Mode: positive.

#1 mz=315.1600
strong (>30%): 105.0344 [C7H5O+] 149.0602 [C9H9O2+ (C10H14O2 lost)]
medium (5-30%): 150.0634 199.0764 [C13H11O2+ (C6H12O2 lost)] 211.0749 [C14H11O2+ (C5H12O2 lost)] 223.0755 237.0915 [C16H13O2+ (C3H10O2 lost)]
weak (<5%): 213.0916 [C14H13O2+ (C5H10O2 lost)] 251.1077 [C17H15O2+ (C2H8O2 lost)] 279.1397 [C19H19O2+ (2 H2O lost)]
-> C19H23O4+; most likely C19H22O4 as [M+H]+. No structure assigned. A better scan would help confirm this. Elutes at 3.8 min.
Structure candidates for C19H22O4 [M+H]+, most likely first: Oc1ccc2cc1-c1cc(ccc1O)CCC(O)CC(O)CC2 (28%) | something else (72%)

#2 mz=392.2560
strong (>30%): 86.0979 [C5H12N+] 199.1814 [C11H23N2O+ (C10H11NO3 lost)]
medium (5-30%): 87.0998 120.0814 [C8H10N+] 166.0867 [C9H12NO2+] 227.1759 [C12H23N2O2+ (C9H11NO2 lost)] 279.1711 [C15H23N2O3+ (C6H11NO lost)]
weak (<5%): 200.1836
-> Tentatively Leu-Leu-Phe, CC(C)CC(N)C(=O)NC(CC(C)C)C(=O)NC(Cc1ccccc1)C(=O)O or a related isomer (C21H33N3O4, [M+H]+). Class: Polypeptides. A better scan would help confirm this. Elutes at 3.8 min.
Structure candidates for C21H33N3O4 [M+H]+, most likely first: Leu-Leu-Phe, CC(C)CC(N)C(=O)NC(CC(C)C)C(=O)NC(Cc1ccccc1)C(=O)O (17%) | Ile-Leu-Phe, CCC(C)C(N)C(=O)NC(CC(C)C)C(=O)NC(Cc1ccccc1)C(=O)O (4%) | Leu-Ile-Phe, CCC(C)C(NC(=O)C(N)CC(C)C)C(=O)NC(Cc1ccccc1)C(=O)O (4%) | Ile-Ile-Phe, CCC(C)C(N)C(=O)NC(C(=O)NC(Cc1ccccc1)C(=O)O)C(C)CC (3%) | something else (72%)

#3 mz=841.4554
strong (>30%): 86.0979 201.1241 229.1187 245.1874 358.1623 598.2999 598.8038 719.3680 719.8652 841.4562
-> Fragments with one fitting formula: 86.0979 C5H12N+. Often a marker: 86.0979 (leucine or isoleucine immonium); isomers are possible. No confident formula. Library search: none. Elutes at 3.8 min.

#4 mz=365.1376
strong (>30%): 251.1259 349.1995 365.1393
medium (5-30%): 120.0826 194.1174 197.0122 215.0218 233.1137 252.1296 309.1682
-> No confident formula. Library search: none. Elutes at 3.8 min.

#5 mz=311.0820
strong (>30%): 108.0452 [C6H6NO+] 156.0119 [C6H6NO2S+ (C6H9N3O2 lost)] 156.0774 [C6H10N3O2+ (C6H5NO2S lost)]
medium (5-30%): 92.0507 [C6H6N+] 154.0618 [C6H8N3O2+ (C6H7NO2S lost)] 155.0692 173.0586 218.0236 [C6H8N3O4S+ (C6H7N lost)] 245.1039 [C12H13N4O2+ (H2O2S lost)] 311.0823 [precursor]
-> [M+H]+ of C12H14N4O4S, probably Sulfadimethoxine, COc1cc(NS(=O)(=O)c2ccc(N)cc2)nc(OC)n1. Class: Benzene and substituted derivatives. Elutes at 3.9 min.
Structure candidates for C12H14N4O4S [M+H]+, most likely first: Sulfadimethoxine, COc1cc(NS(=O)(=O)c2ccc(N)cc2)nc(OC)n1 (79%) | sulphamoprine, COc1cc(OC)nc(NS(=O)(=O)c2ccc(N)cc2)n1 (9%) | Sulfadoxine, COc1ncnc(NS(=O)(=O)c2ccc(N)cc2)c1OC (5%) | something else (7%)

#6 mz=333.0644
strong (>30%): 149.0600 [C9H9O2+ (C3H5N4NaO2S lost)]
medium (5-30%): 105.0345 [C7H5O+] 150.0641 333.0651 [precursor]
-> [M+Na]+ of C12H14N4O4S, probably Sulfadimethoxine, COc1cc(NS(=O)(=O)c2ccc(N)cc2)nc(OC)n1. Class: Benzene and substituted derivatives. This ion alone may not settle the call. Elutes at 3.9 min.

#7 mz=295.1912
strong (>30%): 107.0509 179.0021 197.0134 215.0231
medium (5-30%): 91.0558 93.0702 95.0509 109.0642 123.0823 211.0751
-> Tentative composition C17H27O4+. Elutes at 3.9 min.

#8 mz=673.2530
strong (>30%): 181.0500 [C9H9O4+]
medium (5-30%): 151.0394 [C8H7O3+] 182.0536 199.0607 [C9H11O5+] 325.0930 [C15H17O8+] 343.1040 [C15H19O9+]
weak (<5%): 331.1552 [C19H23O5+]
-> Tentative composition C34H41O14+. Class: Tannins. Elutes at 4.0 min.

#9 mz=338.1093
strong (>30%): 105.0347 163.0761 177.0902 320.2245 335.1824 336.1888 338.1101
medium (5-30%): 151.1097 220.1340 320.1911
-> Tentative composition C18H18NaO5+. What was isolated is the M+1 isotope of that ion. Elutes at 4.1 min.

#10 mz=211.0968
strong (>30%): 105.0350 [C7H5O+ benzoyl] 149.0610 [C9H9O2+ (C2H6O2 lost)]
medium (5-30%): 77.0408 95.0503 [C6H7O+ (C5H8O3 lost)] 106.0398 185.0860 203.0959
-> [M+H]+ of C11H14O4, probably 2-(2-Hydroxyethoxy)ethyl benzoate, O=C(OCCOCCO)c1ccccc1. Class: Benzene and substituted derivatives. Elutes at 4.2 min.
Structure candidates for C11H14O4 [M+H]+, most likely first: 2-(2-Hydroxyethoxy)ethyl benzoate, O=C(OCCOCCO)c1ccccc1 (73%) | something else (27%)

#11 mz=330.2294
strong (>30%): 149.0602 [C9H9O2+ (C8H23NO3 lost)]
medium (5-30%): 105.0342 [C7H5O+] 125.0600 [C7H9O2+] 209.1175
weak (<5%): 127.1124 [C8H15O+] 150.0646 163.1124 [C11H15O+ (C6H17NO4 lost)]
-> C17H32NO5+; most likely C17H28O5 as [M+NH4]+. No structure assigned. A better scan would help confirm this. Elutes at 4.4 min.

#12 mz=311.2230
strong (>30%): 105.0348 [C7H5O+] 149.0601 [C9H9O2+ (C9H22O2 lost)]
medium (5-30%): 93.0707 [C7H9+] 95.0869 [C7H11+] 105.0696 [C8H9+] 119.0856 [C9H11+ (C9H20O4 lost)] 121.1011 [C9H13+ (C9H18O4 lost)] 125.0596 [C7H9O2+ (C11H22O2 lost)] 125.0966 [C8H13O+ (C10H18O3 lost)] 149.0966 [C10H13O+ (C8H18O3 lost)]
-> Tentative composition C18H31O4+. Elutes at 4.4 min.

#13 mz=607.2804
strong (>30%): 103.0395 [C4H7O3+] 127.0395 [C6H7O3+] 145.0499 [C6H9O4+] 163.0606 [C6H11O5+]
medium (5-30%): 85.0289 [C4H5O2+] 99.0451 [C5H7O2+] 107.0497 [C7H7O+] 281.1547 [C19H21O2+] 307.1027 [C12H19O9+] 337.1077
-> C31H43O12+; most likely C31H42O12 as [M+H]+. No structure assigned. A better scan would help confirm this. Elutes at 4.4 min.
Structure candidates for C31H42O12 [M+H]+, most likely first: CC(O)(CC(=O)O)CC(=O)OCC1OC(OC(CCCCc2ccc(O)cc2)CCc2ccc(O)cc2)C(O)C(O)C1O (in silico) (11%) | something else (89%)

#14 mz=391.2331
strong (>30%): 83.0876 [C6H11+] 97.1030 [C7H13+] 125.0977 [C8H13O+] 157.0877 [C8H13O3+] 171.1028 [C9H15O3+] 213.1125 [C11H17O4+ (C8H18O4 lost)] 227.1301 [C12H19O4+ (C7H16O4 lost)] 231.1236 [C11H19O5+ (C8H16O3 lost)] 245.1408 [C12H21O5+ (C7H14O3 lost)] 373.2253 [C19H33O7+ (H2O lost)]
-> Tentative composition C19H35O8+. Elutes at 4.4 min.

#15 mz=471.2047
strong (>30%): 309.1501 [C20H21O3+ (C6H10O5 lost)]
medium (5-30%): 133.0653 [C9H9O+] 137.0609 [C8H9O2+] 161.0609 [C10H9O2+] 162.0679 235.0764 [C16H11O2+] 261.1122 [C15H17O4+] 267.1021 [C17H15O3+] 277.1241 [C19H17O2+ (C7H14O6 lost)] 310.1544
-> Tentative composition C26H31O8+. Elutes at 4.5 min.

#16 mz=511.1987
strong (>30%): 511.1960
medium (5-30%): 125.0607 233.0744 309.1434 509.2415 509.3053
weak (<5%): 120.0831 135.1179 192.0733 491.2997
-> Tentative composition C26H32NaO9+. This ion alone may not settle the call. Elutes at 4.5 min.

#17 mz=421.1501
strong (>30%): 419.2435 421.1506 [precursor]
medium (5-30%): 137.0972 [C9H13O+] 180.9903 269.1775 [C15H25O4+ (C4HNaO5 lost)]
weak (<5%): 133.1028 [C10H13+] 149.0598 [C9H9O2+] 152.9940 155.1058 277.2189
-> Tentative composition C19H26NaO9+. A better scan would help confirm this. Elutes at 4.5 min.

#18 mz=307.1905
strong (>30%): 307.1881 [precursor]
medium (5-30%): 105.0361 123.0828 133.1016 [C10H13+ (C8H14O4 lost)] 145.1033 [C11H13+ (C7H14O4 lost)] 163.0754 [C10H11O2+ (C8H16O2 lost)] 215.0255 229.0299 262.2171 290.2123
-> Tentative composition C18H27O4+. Elutes at 4.5 min.
Structure candidates for C18H26O4 [M+H]+, most likely first: CC(=O)OC1CCC2(C)C3(C)CCC(C)=CC3OC1C21CO1 (5%) | COC1C(=O)CCC2(CO2)C1C1(C)OC1CC=C1CCCC1 (4%) | CC(=O)OC1CC2OC3C=C(C)CCC3(C)C1(C)C21OC1C (3%) | something else (88%)

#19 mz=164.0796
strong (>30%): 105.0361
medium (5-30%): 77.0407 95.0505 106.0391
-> Tentative composition C10H11O2+. What was isolated is the M+1 isotope of that ion. Elutes at 4.5 min.

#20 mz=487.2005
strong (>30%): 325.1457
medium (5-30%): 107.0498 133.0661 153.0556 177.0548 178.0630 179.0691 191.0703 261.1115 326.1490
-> Precursor loses C6H10O5 to 325.1457. Ranked ion formulas (unconfirmed): C26H31O9+ (score 0.12, explains 100%). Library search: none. Elutes at 4.6 min.

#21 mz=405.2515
strong (>30%): 97.1025 [C7H13+] 125.0966 [C8H13O+] 171.1024 [C9H15O3+] 189.1124 [C9H17O4+] 217.1437 [C11H21O4+ (C9H16O4 lost)] 227.1282 [C12H19O4+ (C8H18O4 lost)] 245.1395 [C12H21O5+ (C8H16O3 lost)] 387.2403 [C20H35O7+ (H2O lost)]
medium (5-30%): 107.0864 [C8H11+] 153.0911 [C9H13O2+]
-> Tentative composition C20H37O8+. Elutes at 4.7 min.

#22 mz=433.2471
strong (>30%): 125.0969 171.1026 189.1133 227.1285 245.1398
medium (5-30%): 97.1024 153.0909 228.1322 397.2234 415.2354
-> Reads as magnesium adduct ion (MgC18H39N3O5S+). Elutes at 4.8 min.

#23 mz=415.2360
strong (>30%): 97.1024 [C7H13+] 125.0972 [C8H13O+] 189.1129 [C9H17O4+] 227.1287 [C12H19O4+ (C9H16O4 lost)] 415.2361 [precursor]
medium (5-30%): 83.0877 98.1049 107.0875 [C8H11+] 126.1007 171.1026 [C9H15O3+]
-> Tentative composition C21H35O8+. Elutes at 4.9 min.

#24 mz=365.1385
strong (>30%): 363.2166 365.1398 [precursor]
medium (5-30%): 81.0714 [C6H9+] 95.0875 [C7H11+] 105.0336 [C7H5O+] 121.0655 [C8H9O+] 121.1031 [C9H13+] 145.0986 165.0904 215.0232
-> C20H22NaO5+; most likely C20H22O5 as [M+Na]+. No structure assigned. Class: Benzene and substituted derivatives. A better scan would help confirm this. Elutes at 4.9 min.
Structure candidates for C20H22O5 [M+Na]+, most likely first: Di(propylene glycol) dibenzoate, CC(COCC(C)OC(=O)c1ccccc1)OC(=O)c1ccccc1 (20%) | 2-(2-benzoyloxypropoxy)propyl benzoate, CC(COC(=O)c1ccccc1)OCC(C)OC(=O)c1ccccc1 (11%) | 3-(3-benzoyloxypropoxy)propyl benzoate, O=C(OCCCOCCCOC(=O)c1ccccc1)c1ccccc1 (8%) | something else (61%)

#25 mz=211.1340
strong (>30%): 105.0351 [C7H5O+ (C5H14O2 lost)] 149.0608 [C9H9O2+ (C3H10O lost)]
medium (5-30%): 79.0571 81.0711 [C6H9+ (C6H10O3 lost)] 91.0552 [C7H7+ (C5H12O3 lost)] 95.0504 [C6H7O+ (C6H12O2 lost)] 105.0742 150.0644
weak (<5%): 77.0402 [C6H5+ (C6H14O3 lost)] 84.9618
-> C12H19O3+; most likely C12H18O3 as [M+H]+. No structure assigned. Elutes at 4.9 min.

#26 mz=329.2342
strong (>30%): 105.0344 [C7H5O+] 149.0610 [C9H9O2+ (C9H24O3 lost)]
medium (5-30%): 107.0869 [C8H11+] 121.1023 [C9H13+] 125.0968 [C8H13O+] 139.1128 [C9H15O+ (C9H18O4 lost)] 157.1242 [C9H17O2+ (C9H16O3 lost)] 193.1222 211.1340 [C12H19O3+ (C6H14O2 lost)] 293.2137 [C18H29O3+ (2 H2O lost)]
-> Tentatively the lipid FA 18:2;O3 (C18H32O5, [M+H]+). Elutes at 5.0 min.

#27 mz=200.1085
strong (>30%): 109.0529 200.1087 [precursor]
medium (5-30%): 106.0658 [C7H8N+ (C6H6O lost)] 107.0735 108.0459 [C6H6NO+ (C7H8 lost)] 185.0847
weak (<5%): 80.0526 110.0572
-> Tentatively 3-(4-methylanilino)phenol, Cc1ccc(Nc2cccc(O)c2)cc1 or a related isomer (C13H13NO, [M+H]+). Elutes at 5.1 min.

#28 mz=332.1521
strong (>30%): 149.0606 [C9H9O2+ (C9H13NO3 lost)]
medium (5-30%): 105.0353 [C7H5O+ benzoyl] 121.0302 [C7H5O2+] 150.0638 165.0554 [C9H9O3+ (C9H13NO2 lost)]
-> [M+NH4]+ of C18H18O5, probably Diethylene glycol dibenzoate, O=C(OCCOCCOC(=O)c1ccccc1)c1ccccc1. Class: Benzene and substituted derivatives. A better scan would help confirm this. Elutes at 5.3 min.
Structure candidates for C18H18O5 [M+NH4]+, most likely first: Diethylene glycol dibenzoate, O=C(OCCOCCOC(=O)c1ccccc1)c1ccccc1 (82%) | something else (18%)

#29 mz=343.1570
strong (>30%): 105.0351 [C7H5O+] 163.0763 [C10H11O2+ (C10H12O3 lost)]
medium (5-30%): 106.0396 149.0602 [C9H9O2+ (C11H14O3 lost)] 164.0790
weak (<5%): 179.0041
-> [M+H]+ of C20H22O5; best candidate, uncertain: Di(propylene glycol) dibenzoate, CC(COCC(C)OC(=O)c1ccccc1)OC(=O)c1ccccc1. Class: Benzene and substituted derivatives. Elutes at 5.3 min.
Structure candidates for C20H22O5 [M+H]+, most likely first: Di(propylene glycol) dibenzoate, CC(COCC(C)OC(=O)c1ccccc1)OC(=O)c1ccccc1 (59%) | 2-(2-benzoyloxypropoxy)propyl benzoate, CC(COC(=O)c1ccccc1)OCC(C)OC(=O)c1ccccc1 (11%) | 3-(3-benzoyloxypropoxy)propyl benzoate, O=C(OCCCOCCCOC(=O)c1ccccc1)c1ccccc1 (10%) | 2-(1-benzoyloxypropan-2-yloxy)propyl benzoate, CC(COC(=O)c1ccccc1)OC(C)COC(=O)c1ccccc1 (9%) | something else (11%)

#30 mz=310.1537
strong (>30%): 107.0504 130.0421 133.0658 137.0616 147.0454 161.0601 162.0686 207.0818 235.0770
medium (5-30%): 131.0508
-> Ranked ion formulas (unconfirmed): C18H20N3O2+ (score 0.58, explains 96%). If right, neutral C18H19N3O2, [M+H]+. If C18H20N3O2+: main product ions: 235.0770 C16H11O2+, 207.0818 C15H11O+, 161.0601 C10H9O2+, 147.0454 C9H7O2+, 137.0616 C8H9O2+, 133.0658 C9H9O+, 131.0508 C9H7O+, 107.0504 C7H7O+. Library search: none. Elutes at 5.4 min.

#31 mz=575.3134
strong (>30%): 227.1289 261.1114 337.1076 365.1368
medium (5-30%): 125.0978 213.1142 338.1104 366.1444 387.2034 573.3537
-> Tentative composition C28H47O12+. A better scan would help confirm this. Some main peaks are unassigned, so the spectrum may be mixed. Elutes at 5.5 min.

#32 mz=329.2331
strong (>30%): 149.0605 [C9H9O2+ (C9H24O3 lost)]
medium (5-30%): 81.0727 98.9859 105.0347 [C7H5O+] 109.1035 265.2191 [C17H29O2+ (CH2O2 + H2O lost)] 329.2325 [precursor]
weak (<5%): 95.0878 123.1181 [C9H15+] 149.1344 [C11H17+ (C7H16O5 lost)]
-> Tentative composition C18H33O5+. This ion alone may not settle the call. Elutes at 5.5 min.

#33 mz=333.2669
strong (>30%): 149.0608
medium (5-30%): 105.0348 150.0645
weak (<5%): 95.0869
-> The ion is C18H37O5+. A better scan would help confirm this. Elutes at 5.5 min.

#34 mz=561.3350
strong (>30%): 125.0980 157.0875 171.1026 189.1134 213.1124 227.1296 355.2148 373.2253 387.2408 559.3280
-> Fragments with one fitting formula: 125.0980 C8H13O+. Ranked ion formulas (unconfirmed): C27H49N2O10+ (score 0.15, explains 88%); C31H49N2O5S+ (score 0.10, explains 88%). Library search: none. Elutes at 5.5 min.

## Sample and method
Source: Homo sapiens
MS platform: maXis
Preparation in this study: Samples extracted with ethanol; C18 reversed-phase UPLC on a Bruker maXis Impact QTOF, positive polarity LC-MS/MS.
Clinical group: healthy late preterm infant
Material: oral cavity swab
Method: C18 RP-UPLC maXis Impact positive mode
Keywords: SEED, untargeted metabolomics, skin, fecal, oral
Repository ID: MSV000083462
